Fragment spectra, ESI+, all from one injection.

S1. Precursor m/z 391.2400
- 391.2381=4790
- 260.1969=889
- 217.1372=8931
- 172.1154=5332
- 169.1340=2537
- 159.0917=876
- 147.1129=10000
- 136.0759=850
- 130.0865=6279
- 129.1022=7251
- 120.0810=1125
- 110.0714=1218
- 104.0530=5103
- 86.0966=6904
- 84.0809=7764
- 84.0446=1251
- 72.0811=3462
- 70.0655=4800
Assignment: Low-mass fragments fit 169.1340 C9H17N2O+, 159.0917 C10H11N2+, 147.1129 C6H15N2O2+, 136.0759 C8H10NO+, 130.0865 C6H12NO2+, 129.1022 C6H13N2O+, 120.0810 C8H10N+, 110.0714 C5H8N3+, 86.0966 C5H12N+, 84.0809 C5H10N+, 84.0446 C4H6NO+, 72.0811 C4H10N+, 70.0655 C4H8N+. Often a marker: 86.0966 (leucine or isoleucine immonium), 84.0809 (lysine or pipecolate immonium), 70.0655 (proline immonium); isomers are possible. Tentative formulas, best first: C22H35N2O2S+ 0.11. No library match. Observed at 1.6 min.

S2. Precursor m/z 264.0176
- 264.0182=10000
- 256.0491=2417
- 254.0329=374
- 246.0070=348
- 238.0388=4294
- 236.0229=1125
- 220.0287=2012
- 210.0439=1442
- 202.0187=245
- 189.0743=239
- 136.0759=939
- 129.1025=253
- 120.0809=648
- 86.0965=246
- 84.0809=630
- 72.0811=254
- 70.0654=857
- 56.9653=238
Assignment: Mass differences fit CO to 236.0229, CO2 to 220.0287. Low-mass fragments fit 70.0654 C4H8N+. Often a marker: 70.0654 (proline immonium); isomers are possible. No formula scored well. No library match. Observed at 1.6 min.

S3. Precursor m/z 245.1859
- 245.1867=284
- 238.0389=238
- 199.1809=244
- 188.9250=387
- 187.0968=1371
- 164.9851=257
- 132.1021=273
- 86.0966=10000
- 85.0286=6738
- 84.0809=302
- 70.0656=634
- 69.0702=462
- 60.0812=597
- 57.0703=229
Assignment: Tentatively Leucylleucine, CC(C)CC(N)C(=O)NC(CC(C)C)C(=O)O or a related isomer (C12H24N2O3, [M+H]+). Class: Carboxylic acids and derivatives. Observed at 1.5 min.
Peaks: 245.1867 = C12H25N2O3+ (precursor) | 86.0966 = C5H12N+ | 85.0286 = C4H5O2+ | 70.0656 = C4H8N+ | 69.0702 = C5H9+ | 60.0812 = C3H10N+
Chance of each structure for C12H24N2O3 [M+H]+: Leucylleucine, CC(C)CC(N)C(=O)NC(CC(C)C)C(=O)O 54% | H-Leu-Ile-OH, CCC(C)C(NC(=O)C(N)CC(C)C)C(=O)O 5% | H-Ile-Leu-OH, CCC(C)C(N)C(=O)NC(CC(C)C)C(=O)O 4% | Isoleucylisoleucine, CCC(C)C(N)C(=O)NC(C(=O)O)C(C)CC 3% | none of these 34%

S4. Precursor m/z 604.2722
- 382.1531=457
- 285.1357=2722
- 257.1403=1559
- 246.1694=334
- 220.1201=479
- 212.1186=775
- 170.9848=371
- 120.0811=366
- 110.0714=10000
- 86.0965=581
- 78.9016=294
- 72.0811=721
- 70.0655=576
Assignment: Tentative composition C27H38N7O9+. Observed at 1.4 min.
Peaks: 285.1357 = C15H17N4O2+ | 257.1403 = C14H17N4O+ | 220.1201 = C10H14N5O+ | 212.1186 = C13H14N3+ | 110.0714 = C5H8N3+ | 86.0965 = C5H12N+ | 72.0811 = C4H10N+ | 70.0655 = C4H8N+

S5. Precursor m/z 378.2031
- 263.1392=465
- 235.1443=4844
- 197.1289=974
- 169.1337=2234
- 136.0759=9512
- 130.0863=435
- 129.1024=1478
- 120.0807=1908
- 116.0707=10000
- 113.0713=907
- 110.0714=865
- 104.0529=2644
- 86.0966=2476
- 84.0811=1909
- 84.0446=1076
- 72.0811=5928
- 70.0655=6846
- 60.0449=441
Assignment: Tentatively Val-Tyr-Pro, CC(C)C(N)C(=O)NC(Cc1ccc(O)cc1)C(=O)N1CCCC1C(=O)O or a related isomer (C19H27N3O5, [M+H]+). Class: Carboxylic acids and derivatives. Observed at 1.4 min.
Peaks: 263.1392 = C14H19N2O3+ | 235.1443 = C13H19N2O2+ | 197.1289 = C10H17N2O2+ | 169.1337 = C9H17N2O+ | 136.0759 = C8H10NO+ | 130.0863 = C6H12NO2+ | 129.1024 = C6H13N2O+ | 120.0807 = C8H10N+ | 116.0707 = C5H10NO2+ | 113.0713 = C5H9N2O+ | 110.0714 = C5H8N3+ | 86.0966 = C5H12N+ | 84.0811 = C5H10N+ | 84.0446 = C4H6NO+ | 72.0811 = C4H10N+ | 70.0655 = C4H8N+ | 60.0449 = C2H6NO+
Chance of each structure for C19H27N3O5 [M+H]+: Val-Tyr-Pro, CC(C)C(N)C(=O)NC(Cc1ccc(O)cc1)C(=O)N1CCCC1C(=O)O 25% | Tyr-Val-Pro, CC(C)C(NC(=O)C(N)Cc1ccc(O)cc1)C(=O)N1CCCC1C(=O)O 21% | none of these 54%

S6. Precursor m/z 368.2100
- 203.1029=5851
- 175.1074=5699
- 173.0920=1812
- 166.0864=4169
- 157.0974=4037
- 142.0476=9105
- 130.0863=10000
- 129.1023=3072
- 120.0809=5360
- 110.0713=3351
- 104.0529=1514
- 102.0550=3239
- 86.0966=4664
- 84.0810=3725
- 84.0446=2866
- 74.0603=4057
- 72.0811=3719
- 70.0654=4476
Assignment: Low-mass fragments fit 157.0974 C7H13N2O2+, 130.0863 C6H12NO2+, 129.1023 C6H13N2O+, 120.0809 C8H10N+, 110.0713 C5H8N3+, 102.0550 C4H8NO2+, 86.0966 C5H12N+, 84.0810 C5H10N+, 84.0446 C4H6NO+, 74.0603 C3H8NO+, 72.0811 C4H10N+, 70.0654 C4H8N+. Often a marker: 120.0809 (phenylalanine immonium), 110.0713 (histidine immonium), 86.0966 (leucine or isoleucine immonium); isomers are possible. No formula scored well. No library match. Observed at 1.6 min.

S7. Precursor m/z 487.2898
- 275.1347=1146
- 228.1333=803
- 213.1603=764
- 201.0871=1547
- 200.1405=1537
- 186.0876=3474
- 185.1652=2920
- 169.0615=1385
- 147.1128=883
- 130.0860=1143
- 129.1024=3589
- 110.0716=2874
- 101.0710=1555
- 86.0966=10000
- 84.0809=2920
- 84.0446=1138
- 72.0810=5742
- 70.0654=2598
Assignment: Tentative composition C21H39N6O7+. This ion alone may not settle the call. Observed at 1.2 min.
Peaks: 275.1347 = C10H19N4O5+ | 213.1603 = C11H21N2O2+ | 201.0871 = C8H13N2O4+ | 200.1405 = C9H18N3O2+ | 186.0876 = C7H12N3O3+ | 185.1652 = C10H21N2O+ | 169.0615 = C7H9N2O3+ | 147.1128 = C6H15N2O2+ | 130.0860 = C6H12NO2+ | 129.1024 = C6H13N2O+ | 110.0716 = C5H8N3+ | 101.0710 = C4H9N2O+ | 86.0966 = C5H12N+ | 84.0809 = C5H10N+ | 84.0446 = C4H6NO+ | 72.0810 = C4H10N+ | 70.0654 = C4H8N+

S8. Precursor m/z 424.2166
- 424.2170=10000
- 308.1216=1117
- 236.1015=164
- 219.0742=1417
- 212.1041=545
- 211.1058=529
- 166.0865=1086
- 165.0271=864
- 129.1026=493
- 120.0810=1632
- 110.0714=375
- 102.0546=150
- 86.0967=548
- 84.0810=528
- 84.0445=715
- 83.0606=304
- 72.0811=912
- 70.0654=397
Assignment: Low-mass fragments fit 129.1026 C6H13N2O+, 120.0810 C8H10N+, 110.0714 C5H8N3+, 102.0546 C4H8NO2+, 86.0967 C5H12N+, 84.0810 C5H10N+, 84.0445 C4H6NO+, 83.0606 C4H7N2+, 72.0811 C4H10N+, 70.0654 C4H8N+. Often a marker: 120.0810 (phenylalanine immonium), 110.0714 (histidine immonium), 86.0967 (leucine or isoleucine immonium); isomers are possible. No formula scored well. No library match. Observed at 1.4 min.

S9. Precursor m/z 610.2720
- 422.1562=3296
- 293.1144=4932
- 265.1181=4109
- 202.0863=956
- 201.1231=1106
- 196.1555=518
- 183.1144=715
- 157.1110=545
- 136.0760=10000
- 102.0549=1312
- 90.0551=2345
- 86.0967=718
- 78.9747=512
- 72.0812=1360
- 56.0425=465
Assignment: Likely formula C27H39N5O11 ([M+H]+, ion C27H40N5O11+). Observed at 1.4 min.
Peaks: 422.1562 = C19H24N3O8+ | 293.1144 = C14H17N2O5+ | 265.1181 = C13H17N2O4+ | 202.0863 = C12H12NO2+ | 201.1231 = C9H17N2O3+ | 196.1555 = C9H18N5+ | 136.0760 = C8H10NO+ | 102.0549 = C4H8NO2+ | 90.0551 = C3H8NO2+ | 86.0967 = C5H12N+ | 72.0812 = C4H10N+

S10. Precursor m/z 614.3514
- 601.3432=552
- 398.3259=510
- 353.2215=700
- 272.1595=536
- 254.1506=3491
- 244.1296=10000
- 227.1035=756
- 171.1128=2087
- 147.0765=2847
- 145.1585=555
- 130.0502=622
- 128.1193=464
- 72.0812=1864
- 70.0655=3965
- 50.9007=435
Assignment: Likely formula C27H47N7O9 ([M+H]+, ion C27H48N7O9+). Observed at 1.4 min.
Peaks: 254.1506 = C12H20N3O3+ | 244.1296 = C10H18N3O4+ | 171.1128 = C8H15N2O2+ | 147.0765 = C5H11N2O3+ | 145.1585 = C9H21O+ | 130.0502 = C5H8NO3+ | 128.1193 = C6H14N3+ | 72.0812 = C4H10N+ | 70.0655 = C4H8N+

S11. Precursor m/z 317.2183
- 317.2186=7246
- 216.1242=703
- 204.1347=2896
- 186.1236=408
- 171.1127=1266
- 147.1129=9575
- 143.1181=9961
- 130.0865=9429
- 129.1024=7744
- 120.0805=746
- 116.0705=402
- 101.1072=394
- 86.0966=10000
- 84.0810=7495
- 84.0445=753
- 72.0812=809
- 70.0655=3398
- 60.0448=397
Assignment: Tentatively isoleucylglycyllysine, CCC(C)C(N)C(=O)NCC(=O)NC(CCCCN)C(=O)O or a related isomer (C14H28N4O4, [M+H]+). Class: Polypeptides. Observed at 1.3 min.
Peaks: 317.2186 = C14H29N4O4+ (precursor) | 216.1242 = C10H18NO4+ | 204.1347 = C8H18N3O3+ | 186.1236 = C8H16N3O2+ | 171.1127 = C8H15N2O2+ | 147.1129 = C6H15N2O2+ | 143.1181 = C7H15N2O+ | 130.0865 = C6H12NO2+ | 129.1024 = C6H13N2O+ | 120.0805 = C8H10N+ | 116.0705 = C5H10NO2+ | 86.0966 = C5H12N+ | 84.0810 = C5H10N+ | 84.0445 = C4H6NO+ | 72.0812 = C4H10N+ | 70.0655 = C4H8N+
Chance of each structure for C14H28N4O4 [M+H]+: leucylglycyllysine, CC(C)CC(N)C(=O)NCC(=O)NC(CCCCN)C(=O)O 9% | isoleucylglycyllysine, CCC(C)C(N)C(=O)NCC(=O)NC(CCCCN)C(=O)O 7% | glycylisoleucyllysine, CCC(C)C(NC(=O)CN)C(=O)NC(CCCCN)C(=O)O 4% | none of these 80%

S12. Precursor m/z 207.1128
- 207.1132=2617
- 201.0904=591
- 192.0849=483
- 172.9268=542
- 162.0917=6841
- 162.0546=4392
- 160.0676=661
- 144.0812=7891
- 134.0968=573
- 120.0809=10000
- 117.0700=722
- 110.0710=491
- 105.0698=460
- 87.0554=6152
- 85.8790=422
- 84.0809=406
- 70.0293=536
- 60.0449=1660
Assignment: Likely formula C11H14N2O2 ([M+H]+, ion C11H15N2O2+). Observed at 1.2 min.
Peaks: 207.1132 = C11H15N2O2+ (precursor) | 162.0917 = C10H12NO+ (CH3NO lost) | 162.0546 = C9H8NO2+ (C2H7N lost) | 144.0812 = C10H10N+ (CH5NO2 lost) | 134.0968 = C9H12N+ (C2H3NO2 lost) | 120.0809 = C8H10N+ (C3H5NO2 lost) | 117.0700 = C9H9+ (C2H6N2O2 lost) | 105.0698 = C8H9+ | 87.0554 = C3H7N2O+ | 84.0809 = C5H10N+ | 70.0293 = C3H4NO+ | 60.0449 = C2H6NO+
Chance of each structure for C11H14N2O2 [M+H]+: NC(=O)C1COC(c2ccccc2)CN1 (in silico) 14% | none of these 86%

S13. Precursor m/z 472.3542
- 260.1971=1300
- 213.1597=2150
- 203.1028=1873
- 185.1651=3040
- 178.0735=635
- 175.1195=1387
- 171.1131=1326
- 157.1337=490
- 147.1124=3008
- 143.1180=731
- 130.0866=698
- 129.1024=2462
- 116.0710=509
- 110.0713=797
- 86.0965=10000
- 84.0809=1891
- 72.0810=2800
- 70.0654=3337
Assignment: Low-mass fragments fit 171.1131 C8H15N2O2+, 147.1124 C6H15N2O2+, 143.1180 C7H15N2O+, 130.0866 C6H12NO2+, 129.1024 C6H13N2O+, 116.0710 C5H10NO2+, 110.0713 C5H8N3+, 86.0965 C5H12N+, 84.0809 C5H10N+, 72.0810 C4H10N+, 70.0654 C4H8N+. Often a marker: 86.0965 (leucine or isoleucine immonium), 84.0809 (lysine or pipecolate immonium), 70.0654 (proline immonium); isomers are possible. Tentative formulas, best first: C28H46N3O3+ 0.16. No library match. Observed at 1.5 min.

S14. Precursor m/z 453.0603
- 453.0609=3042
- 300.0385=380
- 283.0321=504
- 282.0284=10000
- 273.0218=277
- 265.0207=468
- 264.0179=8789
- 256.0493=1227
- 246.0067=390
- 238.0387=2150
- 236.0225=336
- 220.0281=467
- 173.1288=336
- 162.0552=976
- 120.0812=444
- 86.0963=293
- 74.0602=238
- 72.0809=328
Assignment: Tentative formulas, best first: C18H17N2O10S+ 0.86. Top candidate: [M+H]+ of C18H16N2O10S. Under C18H17N2O10S+: main product ions: 282.0284 C8H12NO8S+, 264.0179 C8H10NO7S+, 220.0281 C7H10NO5S+, 162.0552 C9H8NO2+, 120.0812 C8H10N+. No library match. Observed at 1.6 min.

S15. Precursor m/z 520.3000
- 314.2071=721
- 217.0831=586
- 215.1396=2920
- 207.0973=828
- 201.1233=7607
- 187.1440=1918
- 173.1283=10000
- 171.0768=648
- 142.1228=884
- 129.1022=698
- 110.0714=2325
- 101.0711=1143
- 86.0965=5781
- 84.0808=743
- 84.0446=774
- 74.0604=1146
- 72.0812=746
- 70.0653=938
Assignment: Likely formula C22H41N5O9 ([M+H]+, ion C22H42N5O9+). Observed at 1.3 min.
Peaks: 314.2071 = C15H28N3O4+ | 217.0831 = C8H13N2O5+ | 215.1396 = C10H19N2O3+ | 207.0973 = C7H15N2O5+ | 201.1233 = C9H17N2O3+ | 187.1440 = C9H19N2O2+ | 173.1283 = C8H17N2O2+ | 171.0768 = C7H11N2O3+ | 142.1228 = C8H16NO+ | 129.1022 = C6H13N2O+ | 110.0714 = C5H8N3+ | 101.0711 = C4H9N2O+ | 86.0965 = C5H12N+ | 84.0808 = C5H10N+ | 84.0446 = C4H6NO+ | 74.0604 = C3H8NO+ | 72.0812 = C4H10N+ | 70.0653 = C4H8N+

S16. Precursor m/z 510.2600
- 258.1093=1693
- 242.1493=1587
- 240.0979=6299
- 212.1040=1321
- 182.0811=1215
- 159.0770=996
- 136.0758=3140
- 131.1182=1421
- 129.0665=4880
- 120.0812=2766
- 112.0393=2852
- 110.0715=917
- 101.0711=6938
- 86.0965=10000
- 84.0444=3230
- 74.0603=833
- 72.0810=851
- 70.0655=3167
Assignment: Tentative composition C20H40N5O8S+. This ion alone may not settle the call. Observed at 1.3 min.
Peaks: 258.1093 = C10H16N3O5+ | 242.1493 = C11H20N3O3+ | 240.0979 = C10H14N3O4+ | 212.1040 = C9H14N3O3+ | 182.0811 = C9H12NO3+ | 159.0770 = C6H11N2O3+ | 136.0758 = C8H10NO+ | 131.1182 = C6H15N2O+ | 129.0665 = C5H9N2O2+ | 120.0812 = C8H10N+ | 112.0393 = C5H6NO2+ | 110.0715 = C5H8N3+ | 101.0711 = C4H9N2O+ | 86.0965 = C5H12N+ | 84.0444 = C4H6NO+ | 74.0603 = C3H8NO+ | 72.0810 = C4H10N+ | 70.0655 = C4H8N+

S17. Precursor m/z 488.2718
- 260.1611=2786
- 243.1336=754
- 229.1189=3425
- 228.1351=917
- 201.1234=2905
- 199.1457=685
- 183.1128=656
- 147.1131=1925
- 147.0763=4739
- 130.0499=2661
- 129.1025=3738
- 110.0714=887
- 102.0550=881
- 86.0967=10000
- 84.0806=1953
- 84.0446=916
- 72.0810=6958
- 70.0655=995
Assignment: Tentative composition C21H38N5O8+. Observed at 1.3 min.
Peaks: 260.1611 = C11H22N3O4+ | 243.1336 = C11H19N2O4+ | 229.1189 = C10H17N2O4+ | 228.1351 = C10H18N3O3+ | 201.1234 = C9H17N2O3+ | 183.1128 = C9H15N2O2+ | 147.1131 = C6H15N2O2+ | 147.0763 = C5H11N2O3+ | 130.0499 = C5H8NO3+ | 129.1025 = C6H13N2O+ | 110.0714 = C5H8N3+ | 102.0550 = C4H8NO2+ | 86.0967 = C5H12N+ | 84.0806 = C5H10N+ | 84.0446 = C4H6NO+ | 72.0810 = C4H10N+ | 70.0655 = C4H8N+

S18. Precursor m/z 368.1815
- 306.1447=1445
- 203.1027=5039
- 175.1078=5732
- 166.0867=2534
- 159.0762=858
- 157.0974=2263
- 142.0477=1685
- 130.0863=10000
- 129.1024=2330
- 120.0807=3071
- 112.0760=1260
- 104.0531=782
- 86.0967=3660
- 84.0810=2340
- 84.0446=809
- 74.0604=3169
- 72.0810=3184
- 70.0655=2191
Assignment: Tentatively Thr-Thr-Phe, CC(O)C(N)C(=O)NC(C(=O)NC(Cc1ccccc1)C(=O)O)C(C)O or a related isomer (C17H25N3O6, [M+H]+). Class: Polypeptides. Observed at 1.5 min.
Peaks: 306.1447 = C15H20N3O4+ (C2H6O2 lost) | 203.1027 = C8H15N2O4+ | 175.1078 = C7H15N2O3+ | 166.0867 = C9H12NO2+ | 159.0762 = C6H11N2O3+ | 157.0974 = C7H13N2O2+ | 130.0863 = C6H12NO2+ | 129.1024 = C6H13N2O+ | 120.0807 = C8H10N+ | 112.0760 = C6H10NO+ | 86.0967 = C5H12N+ | 84.0810 = C5H10N+ | 84.0446 = C4H6NO+ | 74.0604 = C3H8NO+ | 72.0810 = C4H10N+ | 70.0655 = C4H8N+
Chance of each structure for C17H25N3O6 [M+H]+: Thr-Thr-Phe, CC(O)C(N)C(=O)NC(C(=O)NC(Cc1ccccc1)C(=O)O)C(C)O 68% | none of these 32%

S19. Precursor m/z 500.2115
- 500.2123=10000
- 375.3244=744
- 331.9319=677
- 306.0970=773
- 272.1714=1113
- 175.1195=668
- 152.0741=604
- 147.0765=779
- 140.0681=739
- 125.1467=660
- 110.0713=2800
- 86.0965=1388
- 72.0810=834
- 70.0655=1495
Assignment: Low-mass fragments fit 147.0765 C5H11N2O3+, 110.0713 C5H8N3+, 86.0965 C5H12N+, 72.0810 C4H10N+, 70.0655 C4H8N+. Often a marker: 110.0713 (histidine immonium), 86.0965 (leucine or isoleucine immonium), 70.0655 (proline immonium); isomers are possible. No formula scored well. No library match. Observed at 1.4 min.

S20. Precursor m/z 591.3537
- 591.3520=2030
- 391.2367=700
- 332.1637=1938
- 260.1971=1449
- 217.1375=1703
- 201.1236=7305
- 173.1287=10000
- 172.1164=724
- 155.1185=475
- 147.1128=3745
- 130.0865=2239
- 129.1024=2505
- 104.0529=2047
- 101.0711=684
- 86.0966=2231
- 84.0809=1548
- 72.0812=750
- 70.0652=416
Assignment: Low-mass fragments fit 173.1287 C8H17N2O2+, 147.1128 C6H15N2O2+, 130.0865 C6H12NO2+, 129.1024 C6H13N2O+, 101.0711 C4H9N2O+, 86.0966 C5H12N+, 84.0809 C5H10N+, 72.0812 C4H10N+. Often a marker: 86.0966 (leucine or isoleucine immonium), 84.0809 (lysine or pipecolate immonium); isomers are possible. No formula scored well. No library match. Observed at 1.6 min.

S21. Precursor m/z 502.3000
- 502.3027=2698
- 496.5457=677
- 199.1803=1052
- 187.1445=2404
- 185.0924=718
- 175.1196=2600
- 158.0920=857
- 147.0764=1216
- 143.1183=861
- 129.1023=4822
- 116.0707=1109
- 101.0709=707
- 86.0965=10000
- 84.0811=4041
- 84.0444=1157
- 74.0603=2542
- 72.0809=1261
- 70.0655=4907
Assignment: Likely formula C21H39N7O7 ([M+H]+, ion C21H40N7O7+). Class: Carboxylic acids and derivatives. Observed at 1.5 min.
Peaks: 502.3027 = C21H40N7O7+ (precursor) | 199.1803 = C11H23N2O+ | 187.1445 = C9H19N2O2+ | 185.0924 = C8H13N2O3+ | 175.1196 = C6H15N4O2+ | 158.0920 = C6H12N3O2+ | 147.0764 = C5H11N2O3+ | 143.1183 = C7H15N2O+ | 129.1023 = C6H13N2O+ | 116.0707 = C5H10NO2+ | 101.0709 = C4H9N2O+ | 86.0965 = C5H12N+ | 84.0811 = C5H10N+ | 84.0444 = C4H6NO+ | 74.0603 = C3H8NO+ | 72.0809 = C4H10N+ | 70.0655 = C4H8N+

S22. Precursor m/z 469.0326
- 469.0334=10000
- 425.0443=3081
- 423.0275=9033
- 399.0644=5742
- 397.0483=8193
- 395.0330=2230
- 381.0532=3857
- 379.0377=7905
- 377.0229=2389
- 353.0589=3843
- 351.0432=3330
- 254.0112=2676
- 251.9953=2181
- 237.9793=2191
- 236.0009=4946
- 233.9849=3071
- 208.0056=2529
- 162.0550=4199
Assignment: Mass differences fit CO2 to 425.0443, CH2O2 to 423.0275, C2H2O3 to 395.0330. No formula scored well. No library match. Observed at 1.6 min.

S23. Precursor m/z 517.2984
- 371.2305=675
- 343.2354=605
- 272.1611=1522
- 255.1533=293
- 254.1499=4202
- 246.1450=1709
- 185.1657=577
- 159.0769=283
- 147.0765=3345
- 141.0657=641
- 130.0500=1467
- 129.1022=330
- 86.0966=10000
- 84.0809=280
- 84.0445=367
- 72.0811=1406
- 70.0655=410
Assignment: Tentative composition C22H41N6O8+. Observed at 1.4 min.
Peaks: 371.2305 = C17H31N4O5+ | 343.2354 = C16H31N4O4+ | 272.1611 = C12H22N3O4+ | 254.1499 = C12H20N3O3+ | 246.1450 = C10H20N3O4+ | 185.1657 = C10H21N2O+ | 147.0765 = C5H11N2O3+ | 141.0657 = C6H9N2O2+ | 130.0500 = C5H8NO3+ | 86.0966 = C5H12N+ | 72.0811 = C4H10N+ | 70.0655 = C4H8N+

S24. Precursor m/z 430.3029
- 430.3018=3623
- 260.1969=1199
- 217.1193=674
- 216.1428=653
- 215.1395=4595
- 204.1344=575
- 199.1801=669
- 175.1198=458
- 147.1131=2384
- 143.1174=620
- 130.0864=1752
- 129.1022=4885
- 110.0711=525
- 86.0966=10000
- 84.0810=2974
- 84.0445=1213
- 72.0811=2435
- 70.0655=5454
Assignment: Tentatively CCC(C)C(N)C(=O)NC(C(=O)NC(C)C(=O)NC(CCCCN)C(=O)O)C(C)C or a related isomer (C20H39N5O5, [M+H]+). Class: Polypeptides. Observed at 1.4 min.
Peaks: 430.3018 = C20H40N5O5+ (precursor) | 260.1969 = C12H26N3O3+ | 217.1193 = C9H17N2O4+ | 215.1395 = C10H19N2O3+ | 204.1344 = C8H18N3O3+ | 199.1801 = C11H23N2O+ | 175.1198 = C6H15N4O2+ | 147.1131 = C6H15N2O2+ | 143.1174 = C7H15N2O+ | 130.0864 = C6H12NO2+ | 129.1022 = C6H13N2O+ | 110.0711 = C5H8N3+ | 86.0966 = C5H12N+ | 84.0810 = C5H10N+ | 84.0445 = C4H6NO+ | 72.0811 = C4H10N+ | 70.0655 = C4H8N+

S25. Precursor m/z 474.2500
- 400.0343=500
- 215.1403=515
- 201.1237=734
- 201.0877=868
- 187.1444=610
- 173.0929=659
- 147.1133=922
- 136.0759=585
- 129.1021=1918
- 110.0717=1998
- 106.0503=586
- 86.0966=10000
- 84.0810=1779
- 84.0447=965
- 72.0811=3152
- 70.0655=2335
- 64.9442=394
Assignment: Low-mass fragments fit 173.0929 C7H13N2O3+, 147.1133 C6H15N2O2+, 136.0759 C8H10NO+, 110.0717 C5H8N3+, 106.0503 C3H8NO3+, 86.0966 C5H12N+, 84.0810 C5H10N+, 84.0447 C4H6NO+, 72.0811 C4H10N+, 70.0655 C4H8N+. Often a marker: 110.0717 (histidine immonium), 86.0966 (leucine or isoleucine immonium), 84.0810 (lysine or pipecolate immonium); isomers are possible. Tentative formulas, best first: C27H32N5O3+ 0.17. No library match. Observed at 1.5 min.

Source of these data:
Organism or sample type: Mus musculus
Acquired on: Q Exactive
This injection: material: colon; method: reverse phase C18, positive ESI, Q Exactive; extract: methanol-water (1:1)
Project: ABX 3D Mouse Plates 1-16
Accession: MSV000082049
